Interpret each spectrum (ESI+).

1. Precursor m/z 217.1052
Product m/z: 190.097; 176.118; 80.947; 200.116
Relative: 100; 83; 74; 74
Likely inorganic or metal-containing ion. A better scan would help confirm this. Eluted at 546 s.

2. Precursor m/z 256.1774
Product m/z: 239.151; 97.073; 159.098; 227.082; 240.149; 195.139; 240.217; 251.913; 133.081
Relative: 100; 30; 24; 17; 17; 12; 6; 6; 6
annotation: C10H23O6+; -; -; -; -; -; -; -; -
[M+NH4]+ of C10H22O6, probably pentaethylene glycol, OCCOCCOCCOCCOCCO. A better scan would help confirm this. Eluted at 554 s.
Structure candidates for C10H22O6 [M+NH4]+, most likely first: pentaethylene glycol, OCCOCCOCCOCCOCCO (75%) | other (25%)

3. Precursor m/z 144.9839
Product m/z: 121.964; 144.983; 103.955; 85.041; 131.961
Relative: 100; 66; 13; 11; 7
Tentative composition C5H2N2NaS+. A better scan would help confirm this. Much of the strong signal is not assigned to this ion. Eluted at 550 s.

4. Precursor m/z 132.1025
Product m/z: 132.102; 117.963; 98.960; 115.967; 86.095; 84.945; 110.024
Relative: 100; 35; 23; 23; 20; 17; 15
Tentative composition C6H14NO2+. Eluted at 551 s.

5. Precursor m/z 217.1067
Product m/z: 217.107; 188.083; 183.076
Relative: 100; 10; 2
Likely inorganic or metal-containing ion. A better scan would help confirm this. Eluted at 545 s.

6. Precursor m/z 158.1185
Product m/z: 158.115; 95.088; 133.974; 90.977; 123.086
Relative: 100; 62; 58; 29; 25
Tentative composition C8H16NO2+. Eluted at 538 s.

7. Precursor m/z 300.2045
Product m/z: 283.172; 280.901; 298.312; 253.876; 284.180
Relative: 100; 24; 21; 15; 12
annotation: C12H27O7+; -; -; -; -
Tentative composition C12H30NO7+. A better scan would help confirm this. Eluted at 540 s.
Structure candidates for C12H26O7 [M+NH4]+, most likely first: Hexaethylene glycol, OCCOCCOCCOCCOCCOCCO (43%) | other (57%)

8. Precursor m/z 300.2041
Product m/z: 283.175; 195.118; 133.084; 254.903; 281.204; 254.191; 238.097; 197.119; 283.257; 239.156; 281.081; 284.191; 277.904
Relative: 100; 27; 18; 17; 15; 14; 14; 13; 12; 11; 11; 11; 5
annotation: C12H27O7+; -; C6H13O3+; -; -; -; -; C11H17O3+; -; -; -; -; -
Tentatively Hexaethylene glycol, OCCOCCOCCOCCOCCOCCO (C12H26O7, [M+NH4]+). A better scan would help confirm this. Eluted at 537 s.
Structure candidates for C12H26O7 [M+NH4]+, most likely first: Hexaethylene glycol, OCCOCCOCCOCCOCCOCCO (56%) | other (44%)

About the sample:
Sample origin: Homo sapiens
Instrument: maXis
Preparation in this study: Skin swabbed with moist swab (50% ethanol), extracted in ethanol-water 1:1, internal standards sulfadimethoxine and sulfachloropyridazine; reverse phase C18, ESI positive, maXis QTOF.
Method: C18 reverse phase, ESI positive, maXis
Extract: ethanol-water 1:1
Material: facial skin swab
Clinical group: healthy
Data set: Shiseido skin samples
Tags: skin, beauty products
